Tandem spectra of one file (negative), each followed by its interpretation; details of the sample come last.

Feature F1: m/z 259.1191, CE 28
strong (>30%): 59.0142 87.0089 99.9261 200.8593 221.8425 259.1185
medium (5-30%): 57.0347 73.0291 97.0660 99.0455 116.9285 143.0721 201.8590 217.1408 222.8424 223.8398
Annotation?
The ion is C12H19O6-. A better scan would help confirm this. The spectrum may be mixed. Observed at 2.6 min.

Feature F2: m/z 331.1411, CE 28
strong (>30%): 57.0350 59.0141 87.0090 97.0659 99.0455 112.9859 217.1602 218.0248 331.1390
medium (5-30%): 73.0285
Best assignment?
Fragments with one fitting formula: 99.0455 C5H7O2-, 97.0659 C6H9O-, 87.0090 C3H3O3-, 59.0141 C2H3O2-, 57.0350 C3H5O-. The spectrum may be mixed. Observed at 2.6 min.

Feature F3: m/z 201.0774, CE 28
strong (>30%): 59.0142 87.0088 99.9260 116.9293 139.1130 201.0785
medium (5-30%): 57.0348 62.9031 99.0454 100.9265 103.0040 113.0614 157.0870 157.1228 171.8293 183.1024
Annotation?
Tentative composition C9H13O5-. The call may need more than this one scan. (p = 0.66) The spectrum may be mixed. Observed at 2.6 min.
Fragment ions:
57.0348 = C3H5O-
59.0142 = C2H3O2-
87.0088 = C3H3O3-
99.0454 = C5H7O2-
103.0040 = C3H3O4- (loss of C6H10O)
113.0614 = C6H9O2- (loss of C3H4O3)
157.0870 = C8H13O3- (loss of CO2)
201.0785 = C9H13O5- precursor

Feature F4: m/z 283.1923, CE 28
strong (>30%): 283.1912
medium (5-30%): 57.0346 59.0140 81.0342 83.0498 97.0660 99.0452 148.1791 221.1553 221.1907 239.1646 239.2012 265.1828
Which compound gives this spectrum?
C16H27O4-; most likely C16H28O4 as [M-H]-. No structure assigned. (p = 0.88) The spectrum may be mixed. Observed at 2.6 min.
Fragment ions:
57.0346 = C3H5O-
59.0140 = C2H3O2-
81.0342 = C5H5O-
83.0498 = C5H7O-
97.0660 = C6H9O-
99.0452 = C5H7O2-
221.1553 = C14H21O2- (loss of C2H6O2)
221.1907 = C15H25O- (loss of CH2O3)
239.1646 = C14H23O3- (loss of C2H4O)
239.2012 = C15H27O2- (loss of CO2)
283.1912 = C16H27O4- precursor

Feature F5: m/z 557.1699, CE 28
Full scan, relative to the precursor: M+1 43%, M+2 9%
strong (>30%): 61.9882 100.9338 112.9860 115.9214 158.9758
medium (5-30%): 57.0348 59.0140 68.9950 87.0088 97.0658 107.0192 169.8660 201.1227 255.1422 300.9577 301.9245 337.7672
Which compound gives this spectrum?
Fragments with one fitting formula: 97.0658 C6H9O-, 87.0088 C3H3O3-, 59.0140 C2H3O2-, 57.0348 C3H5O-. Observed at 2.6 min.

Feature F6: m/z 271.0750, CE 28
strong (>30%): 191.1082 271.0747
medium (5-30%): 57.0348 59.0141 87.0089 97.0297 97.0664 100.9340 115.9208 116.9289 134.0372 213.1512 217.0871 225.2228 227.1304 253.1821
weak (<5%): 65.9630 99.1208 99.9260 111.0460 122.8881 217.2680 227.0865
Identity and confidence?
Neutral losses: HPO3 to 191.1082. Fragments with one fitting formula: 111.0460 C6H7O2-, 97.0664 C6H9O-, 97.0297 C5H5O2-, 87.0089 C3H3O3-, 59.0141 C2H3O2-, 57.0348 C3H5O-. The spectrum may be mixed. Observed at 2.6 min.

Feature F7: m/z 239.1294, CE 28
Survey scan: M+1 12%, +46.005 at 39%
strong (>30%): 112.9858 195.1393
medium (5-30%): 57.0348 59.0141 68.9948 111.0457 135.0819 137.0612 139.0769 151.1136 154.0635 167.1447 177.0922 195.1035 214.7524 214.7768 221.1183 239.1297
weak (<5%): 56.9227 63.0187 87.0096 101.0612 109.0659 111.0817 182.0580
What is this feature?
Tentative composition C13H19O4-. (p = 0.75). Observed at 2.6 min.
Fragment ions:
57.0348 = C3H5O-
59.0141 = C2H3O2-
87.0096 = C3H3O3-
101.0612 = C5H9O2-
109.0659 = C7H9O-
111.0457 = C6H7O2-
135.0819 = C9H11O-
137.0612 = C8H9O2-
139.0769 = C8H11O2-
151.1136 = C10H15O- (loss of C3H4O3)
154.0635 = C8H10O3-•
167.1447 = C11H19O- (loss of C2O3)
177.0922 = C11H13O2- (loss of C2H6O2)
195.1035 = C11H15O3- (loss of C2H4O)
195.1393 = C12H19O2- (loss of CO2)
221.1183 = C13H17O3- (loss of H2O)
239.1297 = C13H19O4- precursor

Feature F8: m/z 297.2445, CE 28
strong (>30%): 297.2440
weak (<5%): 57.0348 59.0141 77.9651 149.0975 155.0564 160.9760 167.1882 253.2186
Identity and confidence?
Tentative composition C18H33O3-. (p = 0.65) The spectrum may be mixed. Observed at 2.6 min.
Fragment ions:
57.0348 = C3H5O-
59.0141 = C2H3O2-
149.0975 = C10H13O-
253.2186 = C16H29O2- (loss of C2H4O)
297.2440 = C18H33O3- precursor

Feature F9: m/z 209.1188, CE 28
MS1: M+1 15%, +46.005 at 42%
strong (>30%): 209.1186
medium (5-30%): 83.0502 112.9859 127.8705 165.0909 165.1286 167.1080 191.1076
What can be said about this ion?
The ion is C12H17O3-. (p = 1.00). Observed at 2.6 min.
Fragment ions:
83.0502 = C5H7O-
165.1286 = C11H17O- (loss of CO2)
167.1080 = C10H15O2- (loss of C2H2O)
191.1076 = C12H15O2- (loss of H2O)
209.1186 = C12H17O3- precursor

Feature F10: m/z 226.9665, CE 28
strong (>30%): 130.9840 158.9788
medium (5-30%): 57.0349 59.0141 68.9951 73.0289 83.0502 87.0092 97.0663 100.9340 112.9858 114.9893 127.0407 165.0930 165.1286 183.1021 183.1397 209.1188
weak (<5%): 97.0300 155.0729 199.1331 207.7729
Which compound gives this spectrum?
Not annotated. The spectrum may be mixed. Observed at 2.6 min.

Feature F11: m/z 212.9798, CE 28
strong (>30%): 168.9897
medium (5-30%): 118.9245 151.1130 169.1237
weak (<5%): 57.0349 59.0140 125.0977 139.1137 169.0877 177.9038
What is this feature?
Likely PFBA, O=C(O)C(F)(F)C(F)(F)C(F)(F)F or a close isomer (C4HF7O2, [M-H]-). Likely class: Alkyl halides. (p = 0.84) The spectrum may be mixed. Observed at 2.7 min.
Candidates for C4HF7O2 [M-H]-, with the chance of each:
PFBA, O=C(O)C(F)(F)C(F)(F)C(F)(F)F: 48%
not listed: 52%
Fragment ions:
168.9897 = C3F7- (loss of CO2)

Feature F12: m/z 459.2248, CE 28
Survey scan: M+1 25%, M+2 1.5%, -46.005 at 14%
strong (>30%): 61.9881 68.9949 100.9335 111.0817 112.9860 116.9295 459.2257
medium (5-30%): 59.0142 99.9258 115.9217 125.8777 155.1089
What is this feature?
Fragments with one fitting formula: 111.0817 C7H11O-, 59.0142 C2H3O2-. Observed at 2.7 min.

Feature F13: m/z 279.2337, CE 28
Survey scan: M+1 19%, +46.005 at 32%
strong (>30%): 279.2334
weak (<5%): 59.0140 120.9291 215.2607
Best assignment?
Tentative composition C18H31O2-. A better scan would help confirm this. Observed at 2.7 min.

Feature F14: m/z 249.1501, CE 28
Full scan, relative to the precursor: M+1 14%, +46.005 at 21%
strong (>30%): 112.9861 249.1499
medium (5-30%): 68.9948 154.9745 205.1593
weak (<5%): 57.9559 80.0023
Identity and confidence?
C15H21O3-; most likely C15H22O3 as [M-H]-. No structure assigned. Observed at 2.7 min.

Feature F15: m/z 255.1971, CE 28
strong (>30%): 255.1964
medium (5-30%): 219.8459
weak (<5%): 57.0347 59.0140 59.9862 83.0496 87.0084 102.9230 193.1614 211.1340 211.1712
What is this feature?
Tentative composition C15H27O3-. Possibly formed in the source. The spectrum may be mixed. Observed at 2.7 min.

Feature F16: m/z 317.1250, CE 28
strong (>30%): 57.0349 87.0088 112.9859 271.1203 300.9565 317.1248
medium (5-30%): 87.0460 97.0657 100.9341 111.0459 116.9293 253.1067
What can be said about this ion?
Tentative composition C14H21O8-. (p = 0.70) The spectrum may be mixed. Observed at 2.7 min.
Fragment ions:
57.0349 = C3H5O-
87.0088 = C3H3O3-
87.0460 = C4H7O2-
97.0657 = C6H9O-
111.0459 = C6H7O2-
271.1203 = C13H19O6- (loss of CH2O2)
317.1248 = C14H21O8- precursor

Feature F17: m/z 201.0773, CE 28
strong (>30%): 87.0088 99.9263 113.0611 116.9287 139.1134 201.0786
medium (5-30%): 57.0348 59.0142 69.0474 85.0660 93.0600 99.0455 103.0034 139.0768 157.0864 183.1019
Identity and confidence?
Tentative composition C9H13O5-. The call may need more than this one scan. (p = 0.70) The spectrum may be mixed. Observed at 2.7 min.
Fragment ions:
57.0348 = C3H5O-
59.0142 = C2H3O2-
85.0660 = C5H9O-
87.0088 = C3H3O3-
99.0455 = C5H7O2-
103.0034 = C3H3O4- (loss of C6H10O)
113.0611 = C6H9O2- (loss of C3H4O3)
139.0768 = C8H11O2- (loss of CH2O3)
157.0864 = C8H13O3- (loss of CO2)
201.0786 = C9H13O5- precursor

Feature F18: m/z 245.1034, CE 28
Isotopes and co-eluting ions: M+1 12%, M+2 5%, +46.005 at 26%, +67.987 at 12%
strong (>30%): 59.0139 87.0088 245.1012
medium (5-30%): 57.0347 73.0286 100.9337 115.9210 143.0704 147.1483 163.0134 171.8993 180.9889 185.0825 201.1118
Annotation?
Formula candidates: C11H17O6- (40% of fragment height). The first would be C11H18O6 as [M-H]-. Assuming C11H17O6-: fragment formulas: 185.0825 C9H13O4-, 87.0088 C3H3O3-, 59.0139 C2H3O2-, 57.0347 C3H5O-. Neutral losses: C2H4O2 to 185.0825. Observed at 2.7 min.

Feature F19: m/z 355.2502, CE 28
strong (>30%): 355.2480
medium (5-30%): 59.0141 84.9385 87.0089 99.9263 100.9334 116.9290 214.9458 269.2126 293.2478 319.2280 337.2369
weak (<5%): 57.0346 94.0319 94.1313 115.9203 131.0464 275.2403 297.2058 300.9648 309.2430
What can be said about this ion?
Tentative composition C20H35O5-. A better scan would help confirm this. The spectrum may be mixed. Observed at 2.8 min.

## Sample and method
Source: Mus musculus
Acquired on: Thermo Q Exactive HF hybrid Orbitrap
Medium: standard chow diet
Material: liver
Title: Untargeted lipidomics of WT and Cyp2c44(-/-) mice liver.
